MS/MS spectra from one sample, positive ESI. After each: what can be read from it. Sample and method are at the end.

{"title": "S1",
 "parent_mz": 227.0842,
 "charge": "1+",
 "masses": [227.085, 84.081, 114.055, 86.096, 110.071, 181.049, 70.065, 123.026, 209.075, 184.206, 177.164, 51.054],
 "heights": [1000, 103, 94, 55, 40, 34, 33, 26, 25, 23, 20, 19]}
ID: Tentative composition C10H15N2O2S+. Estimated probability 0.69. Retention 2.3 min.
Peaks:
  m/z 70.065 C4H8N+
  m/z 84.081 C5H10N+
  m/z 86.096 C5H12N+
  m/z 114.055 C5H8NO2+
  m/z 123.026 C7H7S+
  m/z 209.075 C10H13N2OS+
  m/z 227.085 C10H15N2O2S+ (precursor)

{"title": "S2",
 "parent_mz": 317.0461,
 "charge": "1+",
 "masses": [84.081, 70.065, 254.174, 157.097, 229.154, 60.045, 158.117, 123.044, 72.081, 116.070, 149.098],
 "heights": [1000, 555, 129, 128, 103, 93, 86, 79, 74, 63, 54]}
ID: Small ions: 123.044 C7H7O2+, 116.070 C5H10NO2+, 84.081 C5H10N+, 72.081 C4H10N+, 70.065 C4H8N+, 60.045 C2H6NO+. Retention 2.4 min.

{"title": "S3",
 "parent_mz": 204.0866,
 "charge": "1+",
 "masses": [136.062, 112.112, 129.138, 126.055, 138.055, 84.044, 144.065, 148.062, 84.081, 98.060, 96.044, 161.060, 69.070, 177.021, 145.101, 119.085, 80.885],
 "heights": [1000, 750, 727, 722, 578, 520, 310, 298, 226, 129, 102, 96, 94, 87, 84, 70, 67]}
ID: Composition C8H14NO5+; not identified further. Estimated probability 0.97. Retention 2.5 min.
Peaks:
  m/z 69.070 C5H9+
  m/z 84.044 C4H6NO+
  m/z 84.081 C5H10N+
  m/z 96.044 C5H6NO+
  m/z 98.060 C5H8NO+
  m/z 126.055 C6H8NO2+
  m/z 138.055 C7H8NO2+
  m/z 144.065 C6H10NO3+

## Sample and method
Source: Mus musculus
Mass spectrometer: Q Exactive
Sleep: ad libitum
Latitude and longitude as deposited: 42.06 N, 87.67 W
Extract: methanol-water (1:1)
Time: necropsy
Method: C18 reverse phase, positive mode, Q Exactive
Strain: C57BL/6N
Material: stool
Treatment: BBS (control)
Dataset: ONR Primary - Stool
Accession: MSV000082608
